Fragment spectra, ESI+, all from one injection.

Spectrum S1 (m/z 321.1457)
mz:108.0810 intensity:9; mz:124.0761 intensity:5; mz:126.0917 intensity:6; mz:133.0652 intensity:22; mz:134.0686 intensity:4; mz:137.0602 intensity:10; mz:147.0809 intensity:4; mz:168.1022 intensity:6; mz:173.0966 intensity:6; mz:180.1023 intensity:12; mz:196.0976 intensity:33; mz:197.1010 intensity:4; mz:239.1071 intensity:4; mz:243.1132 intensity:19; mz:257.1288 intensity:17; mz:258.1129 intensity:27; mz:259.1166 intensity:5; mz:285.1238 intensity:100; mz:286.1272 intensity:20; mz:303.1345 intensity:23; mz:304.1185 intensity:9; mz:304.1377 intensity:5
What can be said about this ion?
Best ion formula, uncertain: C16H21N2O5+.
Annotated peaks: 108.0810: C7H10N+; 124.0761: C7H10NO+; 126.0917: C7H12NO+; 133.0652: C9H9O+; 137.0602: C8H9O2+; 147.0809: C10H11O+; 168.1022: C9H14NO2+; 173.0966: C12H13O+; 180.1023: C10H14NO2+; 196.0976: C10H14NO3+; 243.1132: C14H15N2O2+; 257.1288: C15H17N2O2+; 258.1129: C15H16NO3+; 285.1238: C16H17N2O3+; 303.1345: C16H19N2O4+; 304.1185: C16H18NO5+

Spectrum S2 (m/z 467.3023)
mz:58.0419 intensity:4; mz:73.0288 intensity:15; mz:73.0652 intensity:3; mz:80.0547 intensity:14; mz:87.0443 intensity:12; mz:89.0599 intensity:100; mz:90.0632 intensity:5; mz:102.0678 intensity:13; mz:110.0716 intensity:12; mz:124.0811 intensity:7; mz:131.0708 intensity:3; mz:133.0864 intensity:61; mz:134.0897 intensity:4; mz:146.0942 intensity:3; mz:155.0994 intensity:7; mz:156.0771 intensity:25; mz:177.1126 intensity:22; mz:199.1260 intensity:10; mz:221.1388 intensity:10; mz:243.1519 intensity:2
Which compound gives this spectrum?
Fragments with one fitting formula: 156.0771 C6H10N3O2+, 133.0864 C6H13O3+, 110.0716 C5H8N3+, 89.0599 C4H9O2+, 87.0443 C4H7O2+, 73.0288 C3H5O2+. Often a marker: 133.0864 (polyethylene glycol unit), 89.0599 (polyethylene glycol unit); isomers are possible.

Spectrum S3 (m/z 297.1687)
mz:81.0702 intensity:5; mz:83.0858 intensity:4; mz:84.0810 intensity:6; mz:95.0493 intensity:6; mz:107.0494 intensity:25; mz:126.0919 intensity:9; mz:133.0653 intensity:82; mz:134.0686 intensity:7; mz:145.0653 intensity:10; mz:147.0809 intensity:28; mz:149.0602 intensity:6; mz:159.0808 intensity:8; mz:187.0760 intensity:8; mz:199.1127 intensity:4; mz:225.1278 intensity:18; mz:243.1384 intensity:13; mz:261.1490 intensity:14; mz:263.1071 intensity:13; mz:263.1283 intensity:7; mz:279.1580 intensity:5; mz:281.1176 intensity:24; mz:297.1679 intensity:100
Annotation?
Fragments with one fitting formula: 126.0919 C7H12NO+, 107.0494 C7H7O+, 95.0493 C6H7O+, 84.0810 C5H10N+, 83.0858 C6H11+, 81.0702 C6H9+.

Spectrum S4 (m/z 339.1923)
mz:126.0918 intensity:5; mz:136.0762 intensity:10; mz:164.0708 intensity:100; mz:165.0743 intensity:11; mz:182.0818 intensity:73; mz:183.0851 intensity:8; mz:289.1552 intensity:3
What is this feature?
Ranked ion formulas (unconfirmed): C17H27N2O5+ 0.77. Top candidate: [M+H]+ of C17H26N2O5. Under C17H27N2O5+: fragment formulas: 182.0818 C9H12NO3+, 164.0708 C9H10NO2+, 136.0762 C8H10NO+, 126.0918 C7H12NO+.

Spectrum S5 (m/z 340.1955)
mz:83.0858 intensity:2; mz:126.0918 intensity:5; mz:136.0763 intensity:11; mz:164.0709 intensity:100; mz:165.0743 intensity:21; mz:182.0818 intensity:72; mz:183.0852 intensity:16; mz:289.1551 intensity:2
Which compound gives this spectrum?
Fragments with one fitting formula: 136.0763 C8H10NO+, 126.0918 C7H12NO+. Ranked ion formulas (unconfirmed): C18H30NO3S+ 0.11.

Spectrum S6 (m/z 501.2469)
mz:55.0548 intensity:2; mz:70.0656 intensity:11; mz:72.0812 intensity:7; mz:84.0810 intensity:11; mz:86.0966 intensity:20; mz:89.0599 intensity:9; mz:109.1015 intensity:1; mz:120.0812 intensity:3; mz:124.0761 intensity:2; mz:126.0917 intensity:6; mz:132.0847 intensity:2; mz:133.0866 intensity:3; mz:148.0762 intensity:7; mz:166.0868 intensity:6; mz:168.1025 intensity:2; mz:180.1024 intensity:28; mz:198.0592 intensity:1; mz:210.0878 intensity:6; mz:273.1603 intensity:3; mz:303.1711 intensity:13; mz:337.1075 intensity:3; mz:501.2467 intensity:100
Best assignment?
Fragments with one fitting formula: 168.1025 C9H14NO2+, 166.0868 C9H12NO2+, 133.0866 C6H13O3+, 126.0917 C7H12NO+, 124.0761 C7H10NO+, 120.0812 C8H10N+, 89.0599 C4H9O2+, 86.0966 C5H12N+, 84.0810 C5H10N+, 72.0812 C4H10N+, 70.0656 C4H8N+, 55.0548 C4H7+. Often a marker: 89.0599 (polyethylene glycol unit), 86.0966 (leucine or isoleucine immonium), 84.0810 (lysine or pipecolate immonium); isomers are possible.

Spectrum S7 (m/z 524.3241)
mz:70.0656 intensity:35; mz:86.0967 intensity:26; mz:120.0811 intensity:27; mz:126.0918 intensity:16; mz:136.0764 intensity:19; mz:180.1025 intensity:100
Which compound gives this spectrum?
Fragments with one fitting formula: 136.0764 C8H10NO+, 126.0918 C7H12NO+, 120.0811 C8H10N+, 86.0967 C5H12N+, 70.0656 C4H8N+. Often a marker: 136.0764 (tyrosine immonium), 120.0811 (phenylalanine immonium), 86.0967 (leucine or isoleucine immonium); isomers are possible. Ranked ion formulas (unconfirmed): C28H46NO8+ 0.20.

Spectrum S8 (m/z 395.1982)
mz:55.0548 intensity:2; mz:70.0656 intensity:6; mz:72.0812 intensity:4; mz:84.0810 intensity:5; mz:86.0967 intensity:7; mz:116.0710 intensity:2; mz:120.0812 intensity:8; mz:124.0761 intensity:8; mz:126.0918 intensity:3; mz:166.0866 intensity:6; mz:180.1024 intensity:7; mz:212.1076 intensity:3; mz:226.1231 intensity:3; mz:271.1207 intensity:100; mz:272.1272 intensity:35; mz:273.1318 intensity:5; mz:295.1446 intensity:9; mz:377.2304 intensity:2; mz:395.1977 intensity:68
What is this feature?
Best ion formula, uncertain: C23H27N2O4+.
Annotated peaks: 70.0656: C4H8N+; 72.0812: C4H10N+; 84.0810: C5H10N+; 86.0967: C5H12N+; 120.0812: C8H10N+; 124.0761: C7H10NO+; 166.0866: C9H12NO2+; 180.1024: C10H14NO2+; 271.1207: C16H17NO3+•; 295.1446: C18H19N2O2+; 395.1977: C23H27N2O4+ precursor

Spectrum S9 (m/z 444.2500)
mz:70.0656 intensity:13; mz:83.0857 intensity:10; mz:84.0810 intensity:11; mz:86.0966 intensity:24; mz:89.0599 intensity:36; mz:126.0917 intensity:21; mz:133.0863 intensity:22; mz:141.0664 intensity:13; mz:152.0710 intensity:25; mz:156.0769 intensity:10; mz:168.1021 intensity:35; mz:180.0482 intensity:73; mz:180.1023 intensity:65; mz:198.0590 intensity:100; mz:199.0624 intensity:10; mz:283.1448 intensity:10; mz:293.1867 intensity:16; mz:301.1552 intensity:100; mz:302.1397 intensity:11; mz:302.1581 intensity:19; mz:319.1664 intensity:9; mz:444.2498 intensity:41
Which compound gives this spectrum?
Fragments with one fitting formula: 156.0769 C6H10N3O2+, 152.0710 C8H10NO2+, 141.0664 C6H9N2O2+, 133.0863 C6H13O3+, 126.0917 C7H12NO+, 89.0599 C4H9O2+, 86.0966 C5H12N+, 84.0810 C5H10N+, 83.0857 C6H11+, 70.0656 C4H8N+. Often a marker: 133.0863 (polyethylene glycol unit), 89.0599 (polyethylene glycol unit), 86.0966 (leucine or isoleucine immonium); isomers are possible.

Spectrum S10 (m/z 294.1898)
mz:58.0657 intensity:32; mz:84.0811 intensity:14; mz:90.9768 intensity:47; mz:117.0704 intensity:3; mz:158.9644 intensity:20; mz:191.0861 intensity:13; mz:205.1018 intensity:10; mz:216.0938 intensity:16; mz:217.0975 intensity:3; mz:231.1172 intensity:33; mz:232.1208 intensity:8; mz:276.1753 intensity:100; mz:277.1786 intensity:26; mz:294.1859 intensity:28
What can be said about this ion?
Composition C16H25N2O3+; not identified further. What was isolated is the M+1 isotope of that ion.

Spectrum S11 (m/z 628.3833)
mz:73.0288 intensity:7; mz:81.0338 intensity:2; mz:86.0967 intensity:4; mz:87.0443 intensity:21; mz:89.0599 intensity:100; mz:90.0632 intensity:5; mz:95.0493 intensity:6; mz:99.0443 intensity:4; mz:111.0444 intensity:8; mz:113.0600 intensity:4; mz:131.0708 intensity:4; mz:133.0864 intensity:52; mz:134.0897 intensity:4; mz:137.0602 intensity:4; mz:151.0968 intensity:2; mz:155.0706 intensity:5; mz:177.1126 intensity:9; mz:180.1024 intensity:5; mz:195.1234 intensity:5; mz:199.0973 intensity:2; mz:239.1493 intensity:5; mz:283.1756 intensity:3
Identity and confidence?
Fragments with one fitting formula: 133.0864 C6H13O3+, 111.0444 C6H7O2+, 95.0493 C6H7O+, 89.0599 C4H9O2+, 87.0443 C4H7O2+, 73.0288 C3H5O2+. Often a marker: 133.0864 (polyethylene glycol unit), 89.0599 (polyethylene glycol unit); isomers are possible. Ranked ion formulas (unconfirmed): C29H59NO11P+ 0.35.

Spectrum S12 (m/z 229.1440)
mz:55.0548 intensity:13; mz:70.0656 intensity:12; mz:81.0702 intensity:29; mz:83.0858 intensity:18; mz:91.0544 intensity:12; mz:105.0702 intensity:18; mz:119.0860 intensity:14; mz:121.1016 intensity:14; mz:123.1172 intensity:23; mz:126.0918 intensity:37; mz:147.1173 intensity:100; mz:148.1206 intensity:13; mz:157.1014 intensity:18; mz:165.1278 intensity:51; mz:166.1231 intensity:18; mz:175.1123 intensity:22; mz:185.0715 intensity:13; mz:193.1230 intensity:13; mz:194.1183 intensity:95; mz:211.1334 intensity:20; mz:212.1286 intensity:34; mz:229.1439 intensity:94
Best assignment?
Mass differences fit H2O to 211.1334, 3 H2O to 175.1123, CH2O2 + H2O to 165.1278, C6H10O4 to 83.0858. Fragments with one fitting formula: 166.1231 C10H16NO+, 165.1278 C11H17O+, 123.1172 C9H15+, 121.1016 C9H13+, 83.0858 C6H11+, 81.0702 C6H9+, 70.0656 C4H8N+, 55.0548 C4H7+.

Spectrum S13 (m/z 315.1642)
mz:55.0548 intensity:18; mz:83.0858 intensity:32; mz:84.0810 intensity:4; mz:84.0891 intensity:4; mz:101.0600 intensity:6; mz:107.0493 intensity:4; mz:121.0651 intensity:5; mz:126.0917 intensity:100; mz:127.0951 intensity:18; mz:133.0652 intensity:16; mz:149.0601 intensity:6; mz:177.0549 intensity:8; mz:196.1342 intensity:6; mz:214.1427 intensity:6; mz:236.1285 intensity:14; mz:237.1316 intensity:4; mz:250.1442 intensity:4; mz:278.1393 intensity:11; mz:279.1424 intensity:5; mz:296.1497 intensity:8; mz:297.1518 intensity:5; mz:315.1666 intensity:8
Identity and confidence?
Composition C15H24NO6+; not identified further. What was isolated is the M+1 isotope of that ion.

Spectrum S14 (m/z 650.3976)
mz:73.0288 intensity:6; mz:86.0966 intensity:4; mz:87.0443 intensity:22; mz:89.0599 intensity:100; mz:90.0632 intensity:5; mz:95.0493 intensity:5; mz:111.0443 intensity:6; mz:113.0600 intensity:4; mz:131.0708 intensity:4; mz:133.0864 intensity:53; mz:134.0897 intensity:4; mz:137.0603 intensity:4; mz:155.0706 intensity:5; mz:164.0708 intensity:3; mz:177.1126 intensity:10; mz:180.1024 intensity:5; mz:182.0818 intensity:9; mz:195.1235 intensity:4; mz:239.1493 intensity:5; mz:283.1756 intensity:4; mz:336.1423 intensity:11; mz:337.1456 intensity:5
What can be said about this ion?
C28H60NO15+; most likely C28H56O15 as [M+NH4]+. No structure assigned.
Candidates, with the chance of each: 0.24 COC(=O)CCOCCOCCOCCOCCOCCOCCOCCOCCOCCOCCOCCOCCO as [M+NH4]+; 0.09 CC(=O)OCCOCCOCCOCCOCCOCCOCCOCCOCCOCCOCCOCCOCCO as [M+NH4]+; 0.07 NOCCOCCOCCOCCOCCOCCOCCOCCOCCOCCOCCOCCOCCOCCO as [M+H]+; 0.03 O=CCOCCOCCOCCOCCOCCOCCOCCOCCOCCOCCOCCOCCOCCO as [M+NH4]+ (in silico); 0.57 not listed
Annotated peaks: 73.0288: C3H5O2+; 87.0443: C4H7O2+; 89.0599: C4H9O2+; 95.0493: C6H7O+; 111.0443: C6H7O2+; 133.0864: C6H13O3+; 155.0706: C8H11O3+; 177.1126: C8H17O4+; 180.1024: C10H14NO2+; 182.0818: C9H12NO3+; 195.1235: C8H19O5+; 239.1493: C10H23O6+

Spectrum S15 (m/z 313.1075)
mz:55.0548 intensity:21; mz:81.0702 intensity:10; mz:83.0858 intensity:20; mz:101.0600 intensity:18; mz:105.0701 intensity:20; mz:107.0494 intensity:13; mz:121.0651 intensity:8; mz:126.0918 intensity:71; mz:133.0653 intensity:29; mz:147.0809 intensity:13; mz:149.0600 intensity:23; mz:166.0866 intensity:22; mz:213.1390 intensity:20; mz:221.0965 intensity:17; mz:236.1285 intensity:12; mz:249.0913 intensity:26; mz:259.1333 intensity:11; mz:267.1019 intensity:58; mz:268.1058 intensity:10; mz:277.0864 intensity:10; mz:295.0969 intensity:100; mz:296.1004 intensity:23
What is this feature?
C18H17O5+; most likely C18H16O5 as [M+H]+. No structure assigned.
Annotated peaks: 55.0548: C4H7+; 81.0702: C6H9+; 83.0858: C6H11+; 101.0600: C5H9O2+; 105.0701: C8H9+; 107.0494: C7H7O+; 121.0651: C8H9O+; 133.0653: C9H9O+; 147.0809: C10H11O+; 149.0600: C9H9O2+; 221.0965: C16H13O+; 249.0913: C17H13O2+; 267.1019: C17H15O3+; 277.0864: C18H13O3+; 295.0969: C18H15O4+
